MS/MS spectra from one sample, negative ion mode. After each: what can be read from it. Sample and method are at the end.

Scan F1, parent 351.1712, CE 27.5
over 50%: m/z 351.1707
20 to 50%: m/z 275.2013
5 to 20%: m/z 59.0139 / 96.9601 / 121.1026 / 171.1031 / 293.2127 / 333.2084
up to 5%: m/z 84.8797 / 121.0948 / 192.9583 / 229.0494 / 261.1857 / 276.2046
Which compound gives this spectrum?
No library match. No confident formula. Low-mass fragments fit 171.1031 C9H15O3-, 121.1026 C9H13-, 59.0139 C2H3O2-.

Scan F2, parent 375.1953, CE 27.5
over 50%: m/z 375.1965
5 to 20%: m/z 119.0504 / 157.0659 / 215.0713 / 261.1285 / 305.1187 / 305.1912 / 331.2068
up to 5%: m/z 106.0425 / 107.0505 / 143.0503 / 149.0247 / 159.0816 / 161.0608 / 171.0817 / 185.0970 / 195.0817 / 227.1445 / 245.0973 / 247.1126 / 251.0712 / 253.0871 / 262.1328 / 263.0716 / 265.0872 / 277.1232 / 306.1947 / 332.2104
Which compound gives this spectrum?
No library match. Ranked ion formulas (unconfirmed): C17H31N2O5S-, score 0.18. Precursor loses CO2 to 331.2068. Low-mass fragments fit 107.0505 C7H7O-.

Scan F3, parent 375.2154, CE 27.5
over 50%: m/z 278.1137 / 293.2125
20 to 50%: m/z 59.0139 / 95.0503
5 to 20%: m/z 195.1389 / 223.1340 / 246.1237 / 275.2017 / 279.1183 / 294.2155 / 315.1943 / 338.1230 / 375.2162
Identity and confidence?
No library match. No confident formula. Precursor loses C2H4O2 to 315.1943. Low-mass fragments fit 95.0503 C6H7O-, 59.0139 C2H3O2-.

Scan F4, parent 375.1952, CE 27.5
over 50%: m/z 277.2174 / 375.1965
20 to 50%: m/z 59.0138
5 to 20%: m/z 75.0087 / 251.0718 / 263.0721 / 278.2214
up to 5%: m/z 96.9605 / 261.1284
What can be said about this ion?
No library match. No confident formula. Precursor loses H3PO4 to 277.2174. Low-mass fragments fit 75.0087 C2H3O3-, 59.0138 C2H3O2-.

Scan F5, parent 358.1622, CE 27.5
over 50%: m/z 74.0248 [C2H4NO2-] / 98.0248 [C4H4NO2-] / 269.1144 [C12H17N2O5- (loss of C3H7NO2)]
20 to 50%: m/z 313.1404 [C14H21N2O6- (loss of CH3NO)] / 314.1367 [C13H20N3O6- (loss of C2H4O)] / 358.1619 [precursor]
5 to 20%: m/z 59.0139 [C2H3O2-] / 71.0139 [C3H3O2-] / 75.0087 [C2H3O3-] / 99.0089 [C4H3O3-] / 118.0512 [C4H8NO3-] / 123.0454 [C7H7O2-] / 124.0486 / 125.0358 [C5H5N2O2-] / 139.0877 [C7H11N2O-] / 153.0559 [C8H9O3-] / 154.0592 / 168.1030 [C9H14NO2- (loss of C6H10N2O5)] / 169.0982 [C8H13N2O2- (loss of C7H11NO5)] / 194.0822 [C10H12NO3- (loss of C5H12N2O4)] / 195.0510 [C6H11O7- (loss of C9H13N3)] / 196.0541 [C13H8O2-•] / 207.1143 [C11H15N2O2- (loss of C4H9NO5)] / 225.1244 [C11H17N2O3- (loss of C4H7NO4)] / 257.1145 [C11H17N2O5- (loss of C4H7NO2)] / 270.1179
up to 5%: m/z 140.0717 [C7H10NO2-] / 212.0929 [C10H14NO4- (loss of C5H10N2O3)]
What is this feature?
Likely formula C15H25N3O7 ([M-H]-, ion C15H24N3O7-). Confidence 0.70.

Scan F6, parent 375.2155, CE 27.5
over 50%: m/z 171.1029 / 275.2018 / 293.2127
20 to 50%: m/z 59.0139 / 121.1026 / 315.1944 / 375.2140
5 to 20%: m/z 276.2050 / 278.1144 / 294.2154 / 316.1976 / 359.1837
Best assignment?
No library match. No confident formula. Precursor loses C2H4O2 to 315.1944. Low-mass fragments fit 171.1029 C9H15O3-, 121.1026 C9H13-, 59.0139 C2H3O2-.

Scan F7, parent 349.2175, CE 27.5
over 50%: m/z 349.2172 [precursor]
5 to 20%: m/z 107.0504 [C7H7O-] / 135.0454 [C8H7O2-] / 189.0924 [C12H13O2- (loss of C12H16)] / 225.0925 [C15H13O2- (loss of C9H16)] / 226.0999 [C15H14O2-•]
up to 5%: m/z 81.0347 [C5H5O-] / 93.0347 [C6H5O-] / 95.0503 [C6H7O-] / 134.0374 / 136.0497 / 149.0611 [C9H9O2-] / 171.0817 [C12H11O- (loss of C12H18O)] / 177.1287 [C12H17O- (loss of C12H12O)] / 211.0766 [C14H11O2- (loss of C10H18)] / 212.0848 [C14H12O2-•] / 213.0913 / 224.0799 / 227.1080 [C15H15O2- (loss of C9H14)] / 237.0921 [C16H13O2- (loss of C8H16)] / 239.1074 [C16H15O2- (loss of C8H14)] / 258.1622 / 279.1385 [C19H19O2- (loss of C5H10)] / 305.1920 [C22H25O- (loss of C2H4O)]
Identity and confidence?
Tentatively CC(C)=CCCC(C)=CCc1c(O)cc(CCc2ccccc2)cc1O or a related isomer (C24H30O2, [M-H]-). Likely class: Stilbenes. Confidence 0.50.
Possible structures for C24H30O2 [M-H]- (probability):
  CC(C)=CCCC(C)=CCc1c(O)cc(CCc2ccccc2)cc1O, p=0.38
  not listed, p=0.62

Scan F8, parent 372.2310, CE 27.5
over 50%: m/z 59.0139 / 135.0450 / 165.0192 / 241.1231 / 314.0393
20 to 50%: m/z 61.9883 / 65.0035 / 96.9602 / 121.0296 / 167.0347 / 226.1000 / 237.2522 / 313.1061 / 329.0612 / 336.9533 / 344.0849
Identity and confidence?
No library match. No confident formula. Low-mass fragments fit 165.0192 C8H5O4-, 59.0139 C2H3O2-.

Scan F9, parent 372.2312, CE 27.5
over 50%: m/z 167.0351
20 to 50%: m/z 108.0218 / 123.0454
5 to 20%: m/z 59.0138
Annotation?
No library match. Ranked ion formulas (unconfirmed): C19H35NO4P-, score 0.25. Low-mass fragments fit 123.0454 C7H7O2-, 59.0138 C2H3O2-.

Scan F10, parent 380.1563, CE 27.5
over 50%: m/z 146.0824 [C6H12NO3-] / 380.1560 [precursor]
20 to 50%: m/z 59.0139 [C2H3O2-] / 71.0139 [C3H3O2-] / 175.0420
5 to 20%: m/z 71.0503 [C4H7O-] / 85.0297 [C4H5O2-] / 88.0406 [C3H6NO2-] / 89.0245 [C3H5O3-] / 101.0245 [C4H5O3-] / 113.0247 [C5H5O3-] / 157.0316 / 174.0455 / 308.1364 [C12H22NO8- (loss of C3H4O2)] / 342.1120
up to 5%: m/z 61.0101 / 87.0089 [C3H3O3-] / 99.0452 [C5H7O2-] / 115.0209 / 117.0558 [C5H9O3-] / 119.0351 [C4H7O4-] / 128.0720 [C6H10NO2-] / 156.0351
Annotation?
Tentatively CC(C)(COC1OC(CO)C(O)C(O)C1O)C(O)C(=O)NCCC(=O)O or a related isomer (C15H27NO10, [M-H]-). Likely class: Fatty Acyls. Confidence 0.68.
Possible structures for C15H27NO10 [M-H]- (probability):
  CC(C)(COC1OC(CO)C(O)C(O)C1O)C(O)C(=O)NCCC(=O)O, p=0.68
  not listed, p=0.32

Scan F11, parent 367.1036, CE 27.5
over 50%: m/z 173.0456 [C7H9O5- (loss of C10H10O4)]
20 to 50%: m/z 93.0347 [C6H5O-] / 134.0375 [C8H6O2-•]
5 to 20%: m/z 67.0190 [C4H3O-] / 72.9932 [C2HO3-] / 111.0454 [C6H7O2-] / 137.0244 [C7H5O3-] / 193.0507 [C10H9O4- (loss of C7H10O5)] / 367.1036 [precursor]
up to 5%: m/z 155.0352 [C7H7O4-] / 174.0493 / 277.1079 [C15H17O5- (loss of C2H2O4)]
Identity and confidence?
[M-H]- of C17H20O9; probably 3-O-Feruloylquinic acid, COc1cc(C=CC(=O)OC2CC(O)(C(=O)O)CC(O)C2O)ccc1O or a near isomer. Likely class: Organooxygen compounds. Confidence 0.89.
Possible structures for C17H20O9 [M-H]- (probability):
  4-Feruloylquinic acid, COc1cc(C=CC(=O)OC2C(O)CC(O)(C(=O)O)CC2O)ccc1O, p=0.20
  3-O-Feruloylquinic acid, COc1cc(C=CC(=O)OC2CC(O)(C(=O)O)CC(O)C2O)ccc1O, p=0.10
  COc1ccc(C=CC(=O)OC2C(O)CC(O)(C(=O)O)CC2O)cc1O, p=0.10
  not listed, p=0.60

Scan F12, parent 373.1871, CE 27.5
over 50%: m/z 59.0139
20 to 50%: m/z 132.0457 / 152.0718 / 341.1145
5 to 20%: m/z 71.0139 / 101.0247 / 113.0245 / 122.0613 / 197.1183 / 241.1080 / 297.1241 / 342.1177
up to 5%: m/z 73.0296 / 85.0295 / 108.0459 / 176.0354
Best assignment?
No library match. No confident formula. Low-mass fragments fit 152.0718 C8H10NO2-, 122.0613 C7H8NO-, 113.0245 C5H5O3-, 101.0247 C4H5O3-, 71.0139 C3H3O2-, 59.0139 C2H3O2-.

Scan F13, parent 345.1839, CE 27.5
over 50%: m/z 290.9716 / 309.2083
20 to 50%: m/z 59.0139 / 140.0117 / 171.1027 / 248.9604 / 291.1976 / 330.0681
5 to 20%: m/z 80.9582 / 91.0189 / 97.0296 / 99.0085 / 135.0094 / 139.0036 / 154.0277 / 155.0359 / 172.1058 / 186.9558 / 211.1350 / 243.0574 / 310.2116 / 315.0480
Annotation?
Tentative composition C18H30ClO4-.

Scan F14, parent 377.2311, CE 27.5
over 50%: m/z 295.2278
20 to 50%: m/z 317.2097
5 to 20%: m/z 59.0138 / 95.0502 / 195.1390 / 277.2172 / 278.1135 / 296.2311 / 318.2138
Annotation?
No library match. No confident formula. Precursor loses C2H4O2 to 317.2097. Low-mass fragments fit 95.0502 C6H7O-, 59.0138 C2H3O2-.

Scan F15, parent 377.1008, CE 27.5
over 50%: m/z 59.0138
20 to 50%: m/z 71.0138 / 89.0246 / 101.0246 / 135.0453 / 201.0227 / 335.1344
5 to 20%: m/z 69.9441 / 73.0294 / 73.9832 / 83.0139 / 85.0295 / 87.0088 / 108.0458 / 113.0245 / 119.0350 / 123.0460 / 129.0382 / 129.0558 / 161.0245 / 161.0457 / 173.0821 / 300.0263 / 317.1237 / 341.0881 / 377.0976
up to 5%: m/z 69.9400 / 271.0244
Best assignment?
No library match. No confident formula. Low-mass fragments fit 173.0821 C8H13O4-, 161.0457 C6H9O5-, 129.0558 C6H9O3-, 119.0350 C4H7O4-, 113.0245 C5H5O3-, 108.0458 C6H6NO-, 101.0246 C4H5O3-, 89.0246 C3H5O3-, 87.0088 C3H3O3-, 85.0295 C4H5O2-, 83.0139 C4H3O2-, 73.0294 C3H5O2-, 71.0138 C3H3O2-, 59.0138 C2H3O2-.

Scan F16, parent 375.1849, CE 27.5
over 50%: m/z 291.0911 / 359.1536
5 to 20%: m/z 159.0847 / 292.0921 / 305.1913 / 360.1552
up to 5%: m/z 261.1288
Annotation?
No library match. Ranked ion formulas (unconfirmed): C20H28N2O3P-, score 0.34; C21H28ClN2O2-, score 0.18.

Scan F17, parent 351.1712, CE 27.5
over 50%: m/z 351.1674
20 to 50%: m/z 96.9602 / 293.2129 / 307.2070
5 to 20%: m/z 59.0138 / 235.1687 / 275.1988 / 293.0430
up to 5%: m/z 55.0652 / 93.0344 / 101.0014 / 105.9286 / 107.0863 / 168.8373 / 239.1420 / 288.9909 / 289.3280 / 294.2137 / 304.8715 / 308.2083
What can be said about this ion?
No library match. No confident formula. Low-mass fragments fit 93.0344 C6H5O-, 59.0138 C2H3O2-.

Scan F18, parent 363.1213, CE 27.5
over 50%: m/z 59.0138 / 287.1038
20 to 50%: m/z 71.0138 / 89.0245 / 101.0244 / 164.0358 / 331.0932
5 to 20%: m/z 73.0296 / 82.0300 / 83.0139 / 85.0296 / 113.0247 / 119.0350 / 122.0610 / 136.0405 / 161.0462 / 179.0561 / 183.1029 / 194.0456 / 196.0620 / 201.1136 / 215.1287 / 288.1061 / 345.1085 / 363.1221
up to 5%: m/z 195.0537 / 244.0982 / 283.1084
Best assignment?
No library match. No confident formula. Low-mass fragments fit 161.0462 C6H9O5-, 122.0610 C7H8NO-, 119.0350 C4H7O4-, 113.0247 C5H5O3-, 101.0244 C4H5O3-, 89.0245 C3H5O3-, 85.0296 C4H5O2-, 83.0139 C4H3O2-, 82.0300 C4H4NO-, 73.0296 C3H5O2-, 71.0138 C3H3O2-, 59.0138 C2H3O2-.

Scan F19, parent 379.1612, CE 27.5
over 50%: m/z 59.0139 [C2H3O2-] / 71.0139 [C3H3O2-] / 89.0246 [C3H5O3-]
20 to 50%: m/z 101.0245 [C4H5O3-] / 149.0457 [C5H9O5-] / 379.1594 [precursor]
5 to 20%: m/z 73.0296 [C3H5O2-] / 75.0089 [C2H3O3-] / 85.0296 [C4H5O2-] / 99.0088 [C4H3O3-] / 113.0246 [C5H5O3-] / 119.0352 [C4H7O4-] / 131.0353 [C5H7O4-] / 161.0457 [C6H9O5-] / 179.0562 [C6H11O6-] / 191.0565 [C7H11O6- (loss of C9H16O4)]
up to 5%: m/z 247.1172
Annotation?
Tentatively 3-Methyl-3-butenyl apiosyl-(1->6)-glucoside, C=C(C)CCOC1OC(COC2OCC(O)(CO)C2O)C(O)C(O)C1O or a related isomer (C16H28O10, [M-H]-). Likely class: Fatty Acyls. Confidence 0.51.
Possible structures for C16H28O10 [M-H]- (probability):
  3-Methyl-3-butenyl apiosyl-(1->6)-glucoside, C=C(C)CCOC1OC(COC2OCC(O)(CO)C2O)C(O)C(O)C1O, p=0.10
  not listed, p=0.90

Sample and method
Study organism: Amorpha fruticosa
Mass spectrometer: Q Exactive
Project: Reference metabolome of Amorpha fruticosa, several tissues, redundant spectra removed
